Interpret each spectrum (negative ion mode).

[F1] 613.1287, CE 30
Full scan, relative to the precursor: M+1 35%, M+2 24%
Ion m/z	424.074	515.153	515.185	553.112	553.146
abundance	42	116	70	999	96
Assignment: Neutral losses: C2H4O2 to 553.112, H3PO4 to 515.153. Formula candidates: C19H35O18P2- (100% of fragment height). Observed at 7.9 min.

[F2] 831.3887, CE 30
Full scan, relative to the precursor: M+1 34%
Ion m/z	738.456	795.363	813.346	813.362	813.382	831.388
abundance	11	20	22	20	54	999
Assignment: Neutral losses: H2O to 813.382, 2 H2O to 795.363. Observed at 7.4 min.

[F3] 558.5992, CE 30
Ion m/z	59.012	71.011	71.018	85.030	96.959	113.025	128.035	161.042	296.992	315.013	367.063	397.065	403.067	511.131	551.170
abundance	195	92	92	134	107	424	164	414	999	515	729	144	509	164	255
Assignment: Small ions: 113.025 C5H5O3-, 85.030 C4H5O2-, 59.012 C2H3O2-. Possible markers: 113.025 (hexuronic acid or hexose fragment). Observed at 8.0 min.

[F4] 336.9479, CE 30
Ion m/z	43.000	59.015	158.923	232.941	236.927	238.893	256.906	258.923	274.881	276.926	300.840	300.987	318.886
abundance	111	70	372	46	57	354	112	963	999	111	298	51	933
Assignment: Reads as inorganic or metal-containing ion. (p = 0.80) The spectrum may be mixed. Observed at 8.7 min.

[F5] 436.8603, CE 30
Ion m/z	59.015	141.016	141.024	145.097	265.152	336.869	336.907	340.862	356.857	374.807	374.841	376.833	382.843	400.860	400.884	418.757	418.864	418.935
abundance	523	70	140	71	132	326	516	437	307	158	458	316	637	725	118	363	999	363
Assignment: Small ions: 145.097 C6H13N2O2-, 59.015 C2H3O2-. The spectrum may be mixed. Observed at 9.6 min.

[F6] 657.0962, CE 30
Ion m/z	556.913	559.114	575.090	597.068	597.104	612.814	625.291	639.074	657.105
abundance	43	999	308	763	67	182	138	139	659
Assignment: Formula candidates: C19H30O23P- (75% of fragment height). Observed at 7.9 min.

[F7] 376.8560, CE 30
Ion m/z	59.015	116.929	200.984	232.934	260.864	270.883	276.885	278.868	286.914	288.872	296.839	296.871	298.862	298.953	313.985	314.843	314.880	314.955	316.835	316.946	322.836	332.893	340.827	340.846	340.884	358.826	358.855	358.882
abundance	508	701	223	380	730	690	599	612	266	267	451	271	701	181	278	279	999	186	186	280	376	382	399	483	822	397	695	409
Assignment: Small ions: 59.015 C2H3O2-. The spectrum may be mixed. Observed at 8.9 min.

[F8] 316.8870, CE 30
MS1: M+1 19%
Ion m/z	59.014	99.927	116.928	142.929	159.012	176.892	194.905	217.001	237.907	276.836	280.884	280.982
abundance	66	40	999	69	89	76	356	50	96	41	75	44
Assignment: Reads as inorganic or metal-containing ion. (p = 0.80). Observed at 8.0 min.

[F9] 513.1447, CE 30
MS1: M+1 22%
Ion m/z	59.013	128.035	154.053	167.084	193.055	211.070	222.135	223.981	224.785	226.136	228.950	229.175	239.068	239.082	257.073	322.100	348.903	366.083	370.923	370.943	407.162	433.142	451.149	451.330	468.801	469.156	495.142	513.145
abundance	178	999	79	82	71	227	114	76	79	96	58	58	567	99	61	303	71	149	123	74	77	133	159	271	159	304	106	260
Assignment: Neutral losses: CO2 to 469.156. Small ions: 128.035 C5H6NO3-, 59.013 C2H3O2-. Observed at 7.8 min.

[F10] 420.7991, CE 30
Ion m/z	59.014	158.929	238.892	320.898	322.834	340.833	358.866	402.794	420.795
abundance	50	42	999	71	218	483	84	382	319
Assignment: Reads as inorganic or metal-containing ion. (p = 0.80). Observed at 8.2 min.

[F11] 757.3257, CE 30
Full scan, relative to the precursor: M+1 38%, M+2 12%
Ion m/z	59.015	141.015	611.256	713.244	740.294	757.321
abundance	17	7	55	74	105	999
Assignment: Neutral losses: NH3 to 740.294. Small ions: 59.015 C2H3O2-. Observed at 7.4 min.

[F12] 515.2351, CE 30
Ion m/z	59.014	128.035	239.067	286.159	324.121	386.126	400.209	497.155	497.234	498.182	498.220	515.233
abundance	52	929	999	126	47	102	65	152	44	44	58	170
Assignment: Small ions: 59.014 C2H3O2-. Formula candidates: C22H35N4O10- (70% of fragment height). The spectrum may be mixed. Observed at 8.0 min.

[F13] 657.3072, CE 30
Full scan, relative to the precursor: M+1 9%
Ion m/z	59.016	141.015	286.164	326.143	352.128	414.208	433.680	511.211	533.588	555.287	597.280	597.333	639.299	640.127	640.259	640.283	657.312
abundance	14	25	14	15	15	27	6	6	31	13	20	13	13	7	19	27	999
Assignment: Neutral losses: NH3 to 640.283, H2O to 639.299. Observed at 8.2 min.

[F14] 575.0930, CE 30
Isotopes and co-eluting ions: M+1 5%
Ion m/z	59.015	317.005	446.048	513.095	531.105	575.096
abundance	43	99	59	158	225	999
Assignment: Neutral losses: CO2 to 531.105, C5H7NO3 to 446.048. Small ions: 59.015 C2H3O2-. Formula candidates: C26H24O13P- (100% of fragment height). Observed at 7.9 min.

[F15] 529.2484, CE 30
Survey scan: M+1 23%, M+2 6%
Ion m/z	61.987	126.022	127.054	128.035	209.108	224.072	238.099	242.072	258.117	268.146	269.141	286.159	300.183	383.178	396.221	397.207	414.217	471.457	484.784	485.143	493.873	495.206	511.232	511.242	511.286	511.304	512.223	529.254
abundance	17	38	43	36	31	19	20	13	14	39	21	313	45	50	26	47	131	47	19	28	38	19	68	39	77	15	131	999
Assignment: Neutral losses: NH3 to 512.223, C5H8O4 to 397.207. Formula candidates: C23H37N4O10- (76% of fragment height); C27H37N4O5S- (76% of fragment height); C35H33N2O3- (76% of fragment height). Observed at 7.9 min.

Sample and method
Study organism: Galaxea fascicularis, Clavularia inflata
Mass spectrometer: ABI Sciex 6600 TripleTOF
Method: HILIC, negative mode
Treatment: control (27 °C)
Time: 72 h
Material: whole coral holobiont
This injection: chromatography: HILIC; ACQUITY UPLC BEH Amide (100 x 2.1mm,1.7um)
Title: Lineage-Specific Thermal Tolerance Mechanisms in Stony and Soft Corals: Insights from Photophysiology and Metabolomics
